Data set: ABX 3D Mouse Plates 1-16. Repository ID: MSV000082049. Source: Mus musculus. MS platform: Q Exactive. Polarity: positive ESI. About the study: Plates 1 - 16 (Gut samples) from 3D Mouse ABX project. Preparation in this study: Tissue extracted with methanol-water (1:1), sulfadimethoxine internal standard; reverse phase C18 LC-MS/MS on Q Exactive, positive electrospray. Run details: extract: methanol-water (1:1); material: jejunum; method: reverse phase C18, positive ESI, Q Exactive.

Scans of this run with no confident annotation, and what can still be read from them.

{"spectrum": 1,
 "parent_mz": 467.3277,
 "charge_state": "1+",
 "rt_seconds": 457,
 "data": [[188.071, 100, "C11H10NO2+"], [205.097, 33, "C11H13N2O2+"], [159.092, 29, "C10H11N2+"], [146.060, 10, "C9H8NO+"], [312.869, 6], [393.461, 5], [107.931, 5], [132.055, 5], [151.063, 5]]}
Interpretation: Likely formula C29H42N2O3 ([M+H]+, ion C29H43N2O3+). Likely class: Carboxylic acids and derivatives. Estimated probability 0.87.

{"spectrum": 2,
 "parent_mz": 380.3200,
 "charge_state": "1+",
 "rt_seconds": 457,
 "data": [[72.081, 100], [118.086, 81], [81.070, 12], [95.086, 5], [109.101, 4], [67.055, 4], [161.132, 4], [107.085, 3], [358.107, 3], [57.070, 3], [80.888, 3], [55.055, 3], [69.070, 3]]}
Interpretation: Fragments with one fitting formula: 118.086 C5H12NO2+, 95.086 C7H11+, 81.070 C6H9+, 72.081 C4H10N+.

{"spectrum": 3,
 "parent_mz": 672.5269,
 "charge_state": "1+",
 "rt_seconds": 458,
 "data": [[89.060, 100, "C4H9O2+"], [133.086, 56, "C6H13O3+"], [177.112, 15, "C8H17O4+"], [87.044, 5, "C4H7O2+"], [459.282, 5, "C20H43O11+"], [341.966, 5], [336.865, 5], [467.067, 4], [200.975, 4], [309.054, 4], [551.793, 4], [111.146, 4], [148.926, 4], [70.000, 4]]}
Interpretation: Likely formula C34H70O11 ([M+NH4]+, ion C34H74NO11+). Likely class: Organooxygen compounds. Estimated probability 0.90.
Chance of each structure for C34H70O11 [M+NH4]+: CCCCCCCCCCCCCCOCCOCCOCCOCCOCCOCCOCCOCCOCCOCCO, p=28%; CCCCCCCCCCCCC(C)OCCOCCOCCOCCOCCOCCOCCOCCOCCOCCO (in silico), p=5%; none of these, p=67%

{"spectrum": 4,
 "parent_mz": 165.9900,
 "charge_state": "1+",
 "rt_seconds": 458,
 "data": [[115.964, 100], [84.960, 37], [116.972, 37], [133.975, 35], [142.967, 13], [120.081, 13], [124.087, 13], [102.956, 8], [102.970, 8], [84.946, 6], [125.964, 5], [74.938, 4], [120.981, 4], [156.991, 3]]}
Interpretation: Reads as inorganic or metal-containing ion. Estimated probability 0.80.

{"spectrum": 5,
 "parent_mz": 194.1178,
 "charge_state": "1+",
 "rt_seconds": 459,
 "data": [[194.118, 100, "C11H16NO2+ precursor"], [135.044, 70, "C8H7O2+ loss of C3H9N"], [58.066, 18, "C3H8N+ loss of C8H8O2"], [111.969, 11], [112.967, 10], [130.978, 8], [129.979, 5], [148.977, 4], [107.049, 2], [71.941, 2], [70.942, 1]]}
Interpretation: Likely formula C11H16NO2 ([M]+, ion C11H16NO2+). Estimated probability 0.74.
Chance of each structure for C11H16NO2 [M]+: (4-carboxyphenyl)methyl-trimethylazanium, C[N+](C)(C)Cc1ccc(C(=O)O)cc1, p=51%; none of these, p=49%

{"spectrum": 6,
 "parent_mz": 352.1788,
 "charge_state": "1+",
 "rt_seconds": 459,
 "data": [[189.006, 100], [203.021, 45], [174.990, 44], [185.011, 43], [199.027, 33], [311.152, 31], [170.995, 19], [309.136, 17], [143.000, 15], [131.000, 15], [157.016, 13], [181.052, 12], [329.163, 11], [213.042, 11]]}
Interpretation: Reads as metal adduct ion. Estimated probability 0.76.

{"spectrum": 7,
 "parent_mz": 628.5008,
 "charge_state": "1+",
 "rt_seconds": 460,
 "data": [[89.060, 100, "C4H9O2+"], [133.086, 71, "C6H13O3+"], [177.112, 17, "C8H17O4+"], [415.255, 14, "C18H39O10+"], [87.044, 5, "C4H7O2+"], [134.090, 3], [57.905, 3]]}
Interpretation: [M+NH4]+ of C32H66O10; a weak lead is CCCCCCCCCCCCCCOCCOCCOCCOCCOCCOCCOCCOCCOCCO or something close to it. Likely class: Organooxygen compounds. Estimated probability 0.66.
Chance of each structure for C32H66O10 [M+NH4]+: CCCCCCCCCCCCCCOCCOCCOCCOCCOCCOCCOCCOCCOCCO, p=66%; none of these, p=34%

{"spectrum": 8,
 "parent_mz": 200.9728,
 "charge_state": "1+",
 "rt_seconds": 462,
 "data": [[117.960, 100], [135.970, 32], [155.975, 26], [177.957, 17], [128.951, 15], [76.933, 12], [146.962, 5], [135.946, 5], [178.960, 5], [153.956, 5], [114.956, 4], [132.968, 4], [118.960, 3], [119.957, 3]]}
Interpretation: Reads as inorganic or metal-containing ion. Estimated probability 0.80.

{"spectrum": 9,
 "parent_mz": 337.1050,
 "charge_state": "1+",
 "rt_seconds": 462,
 "data": [[337.105, 100, "C18H18NaO5+ precursor"], [81.070, 25, "C6H9+"], [95.086, 23, "C7H11+"], [224.129, 22], [69.070, 13, "C5H9+"], [218.868, 9], [67.055, 8, "C5H7+"], [123.117, 7], [93.071, 7, "C7H9+"], [95.107, 7], [109.101, 6, "C8H13+"], [97.102, 6, "C7H13+"], [87.879, 6], [107.133, 6]]}
Interpretation: Best ion formula, uncertain: C18H18NaO5+. Estimated probability 0.71.

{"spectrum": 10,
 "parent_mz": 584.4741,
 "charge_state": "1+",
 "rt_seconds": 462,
 "data": [[89.060, 100, "C4H9O2+"], [133.086, 68, "C6H13O3+"], [177.113, 18, "C8H17O4+"], [371.229, 12, "C16H35O9+"], [327.200, 3], [107.070, 3], [124.876, 3], [229.144, 3], [76.010, 2]]}
Interpretation: [M+NH4]+ of C30H62O9; a weak lead is CCCCCCCCCCCCCCOCCOCCOCCOCCOCCOCCOCCOCCO or something close to it. Likely class: Organooxygen compounds. Estimated probability 0.60.
Chance of each structure for C30H62O9 [M+NH4]+: CCCCCCCCCCCCCCOCCOCCOCCOCCOCCOCCOCCOCCO, p=60%; none of these, p=40%

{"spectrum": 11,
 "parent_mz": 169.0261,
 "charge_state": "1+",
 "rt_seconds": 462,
 "data": [[113.000, 100, "CH6O4P+ loss of C3H4O"], [117.960, 38], [169.026, 24, "C4H10O5P+ precursor"], [118.968, 18], [135.970, 14], [119.957, 8], [57.034, 7, "C3H5O+ loss of CH5O4P"], [126.972, 7], [104.952, 6], [144.983, 6], [140.951, 5], [86.941, 4], [84.960, 4], [137.968, 4]]}
Interpretation: Likely formula C4H9O5P ([M+H]+, ion C4H10O5P+). Likely class: Organic phosphoric acids and derivatives. A better scan would help confirm this. Estimated probability 0.84.
Chance of each structure for C4H9O5P [M+H]+: methyl oxiran-2-ylmethyl hydrogen phosphate, COP(=O)(O)OCC1CO1, p=12%; COP1(=O)OCC(O)CO1, p=3%; none of these, p=85%

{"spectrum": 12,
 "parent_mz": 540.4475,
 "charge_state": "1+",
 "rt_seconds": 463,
 "data": [[89.060, 100], [133.086, 65], [327.202, 32, "C14H31O8+"], [177.113, 18], [492.268, 3], [134.090, 3], [313.953, 2], [82.116, 2]]}
Interpretation: [M+NH4]+ of C28H58O8; a weak lead is CCCCCCCCCCCCCCOCCOCCOCCOCCOCCOCCOCCO or something close to it. Likely class: Organooxygen compounds. Estimated probability 0.61.
Chance of each structure for C28H58O8 [M+NH4]+: CCCCCCCCCCCCCCOCCOCCOCCOCCOCCOCCOCCO, p=61%; none of these, p=39%

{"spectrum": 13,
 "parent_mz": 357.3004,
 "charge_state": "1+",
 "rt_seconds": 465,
 "data": [[121.101, 100, "C9H13+"], [135.117, 90, "C10H15+"], [247.242, 77, "C18H31+ loss of C3H10O4"], [95.086, 72, "C7H11+"], [265.253, 68, "C18H33O+ loss of C3H8O3"], [83.086, 65, "C6H11+"], [81.070, 64, "C6H9+"], [115.964, 61], [69.070, 56, "C5H9+"], [109.101, 56, "C8H13+"], [97.101, 51, "C7H13+"], [57.070, 46, "C4H9+"], [107.085, 44, "C8H11+"], [149.133, 42, "C11H17+"]]}
Interpretation: A weak lead: MG 18:1, C21H40O4, [M+H]+. Estimated probability 0.50.

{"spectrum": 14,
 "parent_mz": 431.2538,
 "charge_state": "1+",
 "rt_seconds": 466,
 "data": [[431.253, 100, "C20H41NaO6P+ precursor"], [169.026, 28], [191.008, 23, "C4H9NaO5P+"], [113.000, 18], [134.982, 14, "CH5NaO4P+"], [337.272, 5, "C19H38NaO3+ loss of CH3O3P"], [95.085, 3, "C7H11+"], [81.070, 3, "C6H9+"], [280.111, 3], [261.972, 3], [77.874, 2]]}
Interpretation: Best ion formula, uncertain: C20H41NaO6P+. Estimated probability 0.54.
Chance of each structure for C20H41O6P [M+Na]+: CCCCCCCCCCCCCCCC1OCC(COP(=O)(O)OC)O1 (in silico), p=13%; none of these, p=87%

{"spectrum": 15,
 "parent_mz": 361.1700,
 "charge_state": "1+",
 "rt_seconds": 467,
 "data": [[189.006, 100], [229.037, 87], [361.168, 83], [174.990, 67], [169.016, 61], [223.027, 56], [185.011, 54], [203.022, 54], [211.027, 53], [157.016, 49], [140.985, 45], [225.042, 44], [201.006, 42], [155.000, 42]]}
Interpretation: Reads as nickel adduct ion (NiC17H35O2S+). Estimated probability 0.69.

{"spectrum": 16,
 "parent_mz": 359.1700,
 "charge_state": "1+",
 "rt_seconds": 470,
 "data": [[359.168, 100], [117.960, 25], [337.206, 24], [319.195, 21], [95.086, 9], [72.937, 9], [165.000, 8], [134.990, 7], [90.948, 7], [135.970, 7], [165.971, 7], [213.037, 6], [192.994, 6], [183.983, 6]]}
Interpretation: Reads as iron adduct ion (FeC17H35O2S+). A better scan would help confirm this. Estimated probability 0.82.

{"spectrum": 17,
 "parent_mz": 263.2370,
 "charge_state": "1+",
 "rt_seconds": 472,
 "data": [[263.237, 100, "C18H31O+ precursor"], [81.070, 67, "C6H9+ loss of C12H22O"], [95.086, 67, "C7H11+ loss of C11H20O"], [245.227, 56, "C18H29+ loss of H2O"], [109.101, 47, "C8H13+ loss of C10H18O"], [67.055, 37, "C5H7+ loss of C13H24O"], [121.101, 23, "C9H13+ loss of C9H18O"], [123.117, 22, "C9H15+ loss of C9H16O"], [147.117, 21, "C11H15+ loss of C7H16O"], [133.101, 20, "C10H13+ loss of C8H18O"], [93.070, 20, "C7H9+ loss of C11H22O"], [119.086, 16, "C9H11+ loss of C9H20O"], [161.133, 16, "C12H17+ loss of C6H14O"], [135.117, 16, "C10H15+ loss of C8H16O"]]}
Interpretation: Ion formula C18H31O+; adduct and structure open. Likely class: Fatty Acyls. Estimated probability 1.00.

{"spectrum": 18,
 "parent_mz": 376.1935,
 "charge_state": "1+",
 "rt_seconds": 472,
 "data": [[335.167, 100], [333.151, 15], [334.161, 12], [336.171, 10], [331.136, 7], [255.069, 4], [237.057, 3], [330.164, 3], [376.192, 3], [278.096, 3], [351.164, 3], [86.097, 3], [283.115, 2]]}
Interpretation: Tentative formulas, best first: C21H30NO3S+ (68% of fragment height).

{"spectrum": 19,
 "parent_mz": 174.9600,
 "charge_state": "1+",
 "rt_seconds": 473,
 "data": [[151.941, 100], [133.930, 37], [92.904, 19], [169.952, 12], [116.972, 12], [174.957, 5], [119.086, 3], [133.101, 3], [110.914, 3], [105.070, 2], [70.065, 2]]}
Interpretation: Reads as inorganic or metal-containing ion. Estimated probability 0.80.

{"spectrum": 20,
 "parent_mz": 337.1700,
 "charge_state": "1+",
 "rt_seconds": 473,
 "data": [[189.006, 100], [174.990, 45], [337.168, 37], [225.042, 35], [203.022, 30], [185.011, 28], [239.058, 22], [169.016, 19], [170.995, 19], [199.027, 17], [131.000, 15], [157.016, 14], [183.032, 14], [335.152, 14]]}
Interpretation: Reads as nickel adduct ion (NiC15H35O2S+). Estimated probability 0.66.

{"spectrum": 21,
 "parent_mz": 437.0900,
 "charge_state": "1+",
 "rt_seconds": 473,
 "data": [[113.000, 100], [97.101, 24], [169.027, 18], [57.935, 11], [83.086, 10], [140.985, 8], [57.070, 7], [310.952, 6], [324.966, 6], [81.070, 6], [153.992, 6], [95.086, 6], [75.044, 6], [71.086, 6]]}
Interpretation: Fragments with one fitting formula: 97.101 C7H13+, 95.086 C7H11+, 83.086 C6H11+, 81.070 C6H9+, 75.044 C3H7O2+, 71.086 C5H11+, 57.070 C4H9+.

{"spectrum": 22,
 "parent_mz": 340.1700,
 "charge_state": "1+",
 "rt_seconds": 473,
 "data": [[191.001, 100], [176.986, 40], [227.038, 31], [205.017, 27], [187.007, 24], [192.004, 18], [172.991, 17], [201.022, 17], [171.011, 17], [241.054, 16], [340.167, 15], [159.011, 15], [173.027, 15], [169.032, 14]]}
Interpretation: No annotation.

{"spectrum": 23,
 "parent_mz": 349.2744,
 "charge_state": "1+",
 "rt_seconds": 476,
 "data": [[349.274, 100, "C22H37O3+ precursor"], [179.143, 43, "C12H19O+ loss of C10H18O2"], [123.081, 36, "C8H11O+"], [171.794, 7], [332.667, 7], [174.183, 7], [297.153, 7], [65.077, 6], [69.070, 6, "C5H9+"], [60.073, 6]]}
Interpretation: Best ion formula, uncertain: C22H37O3+. Estimated probability 0.68.
Chance of each structure for C22H36O3 [M+H]+: 12,15-Epoxy-13,14-dimethyleicosa-10,12,14-trienoic acid, CCCCCc1oc(C=CCCCCCCCCC(=O)O)c(C)c1C, p=30%; CCCCCC1=C(CC(=O)OCCC(C)CCC=C(C)C)CCC1=O, p=15%; none of these, p=55%

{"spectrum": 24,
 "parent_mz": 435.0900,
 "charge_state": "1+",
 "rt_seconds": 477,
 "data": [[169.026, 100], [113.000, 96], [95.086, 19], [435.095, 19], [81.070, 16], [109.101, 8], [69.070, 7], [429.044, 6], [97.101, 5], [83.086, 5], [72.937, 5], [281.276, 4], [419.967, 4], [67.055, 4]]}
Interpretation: Tentative formulas, best first: C18H20NaO11+ (70% of fragment height); C13H24O14P+ (70% of fragment height). The first would be C18H20O11 as [M+Na]+. Assuming C18H20NaO11+: peaks explained: 169.026 C9H6NaO2+, 109.101 C8H13+, 97.101 C7H13+, 95.086 C7H11+, 83.086 C6H11+, 81.070 C6H9+, 69.070 C5H9+.

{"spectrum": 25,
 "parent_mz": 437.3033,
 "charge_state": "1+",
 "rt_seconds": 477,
 "data": [[113.000, 100, "CH6O4P+"], [97.101, 17, "C7H13+"], [69.070, 14, "C5H9+"], [83.086, 13, "C6H11+"], [169.027, 13, "C4H10O5P+"], [153.993, 6], [75.044, 6, "C3H7O2+"], [81.070, 5, "C6H9+"], [55.055, 4, "C4H7+"], [111.117, 4], [186.966, 3], [164.970, 3], [71.086, 3], [127.110, 3]]}
Interpretation: Likely formula C22H45O6P ([M+H]+, ion C22H46O6P+). Estimated probability 0.80.
Chance of each structure for C22H45O6P [M+H]+: CCCCCCCCC=CCCCCCCCCOCC(O)COP(=O)(O)OC (in silico), p=18%; none of these, p=82%

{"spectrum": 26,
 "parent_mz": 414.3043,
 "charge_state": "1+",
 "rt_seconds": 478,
 "data": [[150.059, 100, "C5H12NO2S+"], [104.053, 52, "C4H10NS+"], [133.032, 27, "C5H9O2S+"], [56.050, 20, "C3H6N+"], [366.302, 9, "C22H40NO3+ loss of CH4S"], [95.085, 6, "C7H11+"], [256.953, 5], [198.151, 4], [81.070, 4]]}
Interpretation: Likely the lipid FA 18:1 amide of methionine (C23H43NO3S, [M+H]+). Estimated probability 0.79.

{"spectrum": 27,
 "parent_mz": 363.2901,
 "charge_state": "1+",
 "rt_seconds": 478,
 "data": [[363.290, 100, "C23H39O3+ precursor"], [179.143, 63, "C12H19O+ loss of C11H20O2"], [123.081, 22, "C8H11O+"], [81.070, 9, "C6H9+"], [95.086, 7, "C7H11+"], [307.227, 7, "C19H31O3+ loss of C4H8"], [331.263, 4, "C22H35O2+ loss of CH4O"], [69.070, 3, "C5H9+"], [109.101, 3, "C8H13+"], [149.132, 3, "C11H17+"], [109.065, 3, "C7H9O+"], [147.117, 3, "C11H15+"], [123.116, 3, "C9H15+"], [180.146, 2]]}
Interpretation: [M+H]+ of C23H38O3; a weak lead is methyl 11-(3,4-dimethyl-5-pentylfuran-2-yl)undec-10-enoate, CCCCCc1oc(C=CCCCCCCCCC(=O)OC)c(C)c1C or something close to it. Likely class: Fatty Acyls. Estimated probability 0.56.
Chance of each structure for C23H38O3 [M+H]+: methyl 11-(3,4-dimethyl-5-pentylfuran-2-yl)undec-10-enoate, CCCCCc1oc(C=CCCCCCCCCC(=O)OC)c(C)c1C, p=56%; none of these, p=44%

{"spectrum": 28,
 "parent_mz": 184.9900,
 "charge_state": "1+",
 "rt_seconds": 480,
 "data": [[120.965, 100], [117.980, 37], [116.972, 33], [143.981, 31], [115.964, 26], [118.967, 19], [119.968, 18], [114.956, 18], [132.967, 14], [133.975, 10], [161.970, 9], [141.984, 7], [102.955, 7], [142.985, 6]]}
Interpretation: Reads as inorganic or metal-containing ion. Estimated probability 0.80.

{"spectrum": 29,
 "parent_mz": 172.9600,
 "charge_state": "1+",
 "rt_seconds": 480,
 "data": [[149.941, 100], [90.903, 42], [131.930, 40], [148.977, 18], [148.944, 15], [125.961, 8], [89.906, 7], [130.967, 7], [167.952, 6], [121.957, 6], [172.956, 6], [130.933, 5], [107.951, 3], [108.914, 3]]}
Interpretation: Reads as inorganic or metal-containing ion. Estimated probability 0.80.
